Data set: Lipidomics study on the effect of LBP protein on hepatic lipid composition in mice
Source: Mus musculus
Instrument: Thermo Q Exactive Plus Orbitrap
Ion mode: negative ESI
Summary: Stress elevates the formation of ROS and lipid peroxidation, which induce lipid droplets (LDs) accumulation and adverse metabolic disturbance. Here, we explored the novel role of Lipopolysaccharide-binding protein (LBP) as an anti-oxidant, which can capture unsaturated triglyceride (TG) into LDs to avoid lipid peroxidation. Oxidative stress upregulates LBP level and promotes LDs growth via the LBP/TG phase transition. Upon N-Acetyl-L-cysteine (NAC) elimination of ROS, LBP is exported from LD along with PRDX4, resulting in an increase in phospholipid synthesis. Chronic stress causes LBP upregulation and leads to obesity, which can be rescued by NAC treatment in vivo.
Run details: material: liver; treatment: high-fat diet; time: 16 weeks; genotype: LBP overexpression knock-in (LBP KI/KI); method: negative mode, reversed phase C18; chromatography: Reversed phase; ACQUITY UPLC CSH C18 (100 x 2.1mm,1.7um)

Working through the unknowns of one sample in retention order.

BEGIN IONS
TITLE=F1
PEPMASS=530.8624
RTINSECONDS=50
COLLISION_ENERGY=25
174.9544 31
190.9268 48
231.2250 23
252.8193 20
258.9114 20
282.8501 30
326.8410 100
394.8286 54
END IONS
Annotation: Likely inorganic or metal-containing ion. Confidence 0.80.

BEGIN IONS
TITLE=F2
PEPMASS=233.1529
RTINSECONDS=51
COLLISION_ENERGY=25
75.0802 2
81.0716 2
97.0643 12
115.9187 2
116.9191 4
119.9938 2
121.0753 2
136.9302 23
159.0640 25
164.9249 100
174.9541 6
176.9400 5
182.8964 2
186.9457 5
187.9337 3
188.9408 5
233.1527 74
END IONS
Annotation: Best ion formula, uncertain: C15H21O2-. Another ion of the same compound would help confirm this. Much of the strong signal is not assigned to this ion. The spectrum may be mixed.

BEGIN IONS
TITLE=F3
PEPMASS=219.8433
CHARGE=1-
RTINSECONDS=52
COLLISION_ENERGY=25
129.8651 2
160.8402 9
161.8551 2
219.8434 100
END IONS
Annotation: Likely inorganic or metal-containing ion. This scan alone may not settle the call. Confidence 0.73.

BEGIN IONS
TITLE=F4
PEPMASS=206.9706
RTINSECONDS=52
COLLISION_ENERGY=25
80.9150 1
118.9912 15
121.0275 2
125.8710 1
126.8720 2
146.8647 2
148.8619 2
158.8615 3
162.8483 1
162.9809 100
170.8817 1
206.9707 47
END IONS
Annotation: Likely inorganic or metal-containing ion. This scan alone may not settle the call. Confidence 0.78.

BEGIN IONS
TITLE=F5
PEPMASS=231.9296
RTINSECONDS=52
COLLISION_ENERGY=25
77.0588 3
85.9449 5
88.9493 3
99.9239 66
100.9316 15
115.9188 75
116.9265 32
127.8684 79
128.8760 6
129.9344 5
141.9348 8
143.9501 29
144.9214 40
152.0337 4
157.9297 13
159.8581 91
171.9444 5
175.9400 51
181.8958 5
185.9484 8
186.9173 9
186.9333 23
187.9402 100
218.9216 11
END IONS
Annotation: Likely inorganic or metal-containing ion. Confidence 0.80.

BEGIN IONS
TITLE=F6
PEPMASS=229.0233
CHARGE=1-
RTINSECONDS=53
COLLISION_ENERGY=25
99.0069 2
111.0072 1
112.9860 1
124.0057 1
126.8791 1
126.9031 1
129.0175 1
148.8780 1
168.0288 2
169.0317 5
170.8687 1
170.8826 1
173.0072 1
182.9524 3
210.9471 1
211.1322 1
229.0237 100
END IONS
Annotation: Likely inorganic or metal-containing ion. Confidence 0.80.

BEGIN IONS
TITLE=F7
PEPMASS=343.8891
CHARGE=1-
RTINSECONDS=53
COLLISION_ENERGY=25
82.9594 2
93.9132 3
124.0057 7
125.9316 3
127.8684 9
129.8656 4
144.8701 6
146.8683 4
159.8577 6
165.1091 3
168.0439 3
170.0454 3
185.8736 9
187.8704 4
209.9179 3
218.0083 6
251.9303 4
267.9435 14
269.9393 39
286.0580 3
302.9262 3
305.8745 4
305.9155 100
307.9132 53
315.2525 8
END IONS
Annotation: Likely inorganic or metal-containing ion. Confidence 0.80.

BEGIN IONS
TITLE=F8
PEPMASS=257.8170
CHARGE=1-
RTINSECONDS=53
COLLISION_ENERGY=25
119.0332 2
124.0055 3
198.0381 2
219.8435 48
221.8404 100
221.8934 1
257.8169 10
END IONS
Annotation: Likely inorganic or metal-containing ion. This scan alone may not settle the call. Confidence 0.78.

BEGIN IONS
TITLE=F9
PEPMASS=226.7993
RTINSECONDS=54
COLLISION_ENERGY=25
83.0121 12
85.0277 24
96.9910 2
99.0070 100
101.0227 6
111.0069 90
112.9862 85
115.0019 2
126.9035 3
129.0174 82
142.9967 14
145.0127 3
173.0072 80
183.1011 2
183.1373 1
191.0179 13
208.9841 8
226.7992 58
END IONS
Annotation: Likely inorganic or metal-containing ion. This scan alone may not settle the call. Confidence 0.78. The spectrum may be mixed.

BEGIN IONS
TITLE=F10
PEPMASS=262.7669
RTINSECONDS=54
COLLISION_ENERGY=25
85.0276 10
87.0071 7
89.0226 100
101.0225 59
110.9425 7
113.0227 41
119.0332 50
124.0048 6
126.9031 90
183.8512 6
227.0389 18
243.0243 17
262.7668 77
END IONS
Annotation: Likely inorganic or metal-containing ion. This scan alone may not settle the call. Confidence 0.78.

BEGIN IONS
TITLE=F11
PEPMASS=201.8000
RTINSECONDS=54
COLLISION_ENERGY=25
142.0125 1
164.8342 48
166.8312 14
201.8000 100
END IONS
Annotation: Likely inorganic or metal-containing ion. Confidence 0.80.

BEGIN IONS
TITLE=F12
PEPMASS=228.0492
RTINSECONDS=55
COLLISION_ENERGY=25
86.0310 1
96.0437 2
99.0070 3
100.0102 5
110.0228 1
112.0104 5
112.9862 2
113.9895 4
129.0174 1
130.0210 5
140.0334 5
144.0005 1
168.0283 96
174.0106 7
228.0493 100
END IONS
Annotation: Composition C9H10NO6-; not identified further. This scan alone may not settle the call. Confidence 0.93.
Fragment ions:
- 228.0493: C9H10NO6- (precursor)
- 168.0283: C7H6NO4-
- 140.0334: C6H6NO3-

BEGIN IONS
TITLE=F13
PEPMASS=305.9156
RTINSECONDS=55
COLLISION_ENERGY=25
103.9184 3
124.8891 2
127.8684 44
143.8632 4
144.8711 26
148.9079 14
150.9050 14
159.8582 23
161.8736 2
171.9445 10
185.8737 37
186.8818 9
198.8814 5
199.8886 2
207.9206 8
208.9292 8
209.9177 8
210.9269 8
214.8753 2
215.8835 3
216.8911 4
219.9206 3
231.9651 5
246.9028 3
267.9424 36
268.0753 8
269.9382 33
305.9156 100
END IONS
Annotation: Likely inorganic or metal-containing ion. Confidence 0.80.

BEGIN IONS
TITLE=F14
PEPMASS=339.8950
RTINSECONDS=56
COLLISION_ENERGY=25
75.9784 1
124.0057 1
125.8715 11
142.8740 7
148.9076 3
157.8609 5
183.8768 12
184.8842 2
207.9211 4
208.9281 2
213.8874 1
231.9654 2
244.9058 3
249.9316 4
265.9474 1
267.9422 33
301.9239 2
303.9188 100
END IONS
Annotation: Likely inorganic or metal-containing ion. Confidence 0.80.

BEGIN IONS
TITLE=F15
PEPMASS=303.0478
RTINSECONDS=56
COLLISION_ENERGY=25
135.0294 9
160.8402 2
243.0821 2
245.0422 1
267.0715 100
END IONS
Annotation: [M+Cl]- of C10H12N4O5, probably Inosine, O=c1nc[nH]c2c1ncn2C1OC(CO)C(O)C1O. Likely class: Purine nucleosides. Confidence 0.74.
Fragment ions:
- 267.0715: C10H11N4O5-
Candidates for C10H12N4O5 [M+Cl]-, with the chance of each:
- Inosine, O=c1nc[nH]c2c1ncn2C1OC(CO)C(O)C1O (74%)
- Allopurinol riboside, OCC1OC(n2ncc3c(O)ncnc32)C(O)C1O (12%)
- other (14%)

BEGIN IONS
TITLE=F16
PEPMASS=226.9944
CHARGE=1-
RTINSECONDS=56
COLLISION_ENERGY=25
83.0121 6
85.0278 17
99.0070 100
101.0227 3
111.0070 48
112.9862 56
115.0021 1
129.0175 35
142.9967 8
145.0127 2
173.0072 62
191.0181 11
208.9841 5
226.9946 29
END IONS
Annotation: Neutral losses: HCl to 191.0181, H3PO4 to 129.0175.

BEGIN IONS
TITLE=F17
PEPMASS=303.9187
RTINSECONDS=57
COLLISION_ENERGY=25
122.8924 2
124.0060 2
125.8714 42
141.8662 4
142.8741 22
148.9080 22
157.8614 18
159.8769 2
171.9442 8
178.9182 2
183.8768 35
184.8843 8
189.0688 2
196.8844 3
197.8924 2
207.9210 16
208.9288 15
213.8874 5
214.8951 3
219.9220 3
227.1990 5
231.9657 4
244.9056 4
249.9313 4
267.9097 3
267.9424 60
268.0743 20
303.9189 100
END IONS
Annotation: Likely inorganic or metal-containing ion. Confidence 0.80.

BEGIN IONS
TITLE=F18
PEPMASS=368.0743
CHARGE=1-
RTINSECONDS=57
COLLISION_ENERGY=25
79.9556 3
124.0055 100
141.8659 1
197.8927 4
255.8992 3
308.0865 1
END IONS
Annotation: No annotation.

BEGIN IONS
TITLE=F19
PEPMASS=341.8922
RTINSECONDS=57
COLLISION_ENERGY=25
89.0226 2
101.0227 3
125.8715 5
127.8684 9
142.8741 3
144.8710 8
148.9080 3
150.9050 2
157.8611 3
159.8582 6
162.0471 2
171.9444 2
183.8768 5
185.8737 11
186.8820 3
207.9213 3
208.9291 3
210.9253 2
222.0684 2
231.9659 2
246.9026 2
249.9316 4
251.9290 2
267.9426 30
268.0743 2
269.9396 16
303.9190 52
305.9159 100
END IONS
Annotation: Likely inorganic or metal-containing ion. Confidence 0.80.
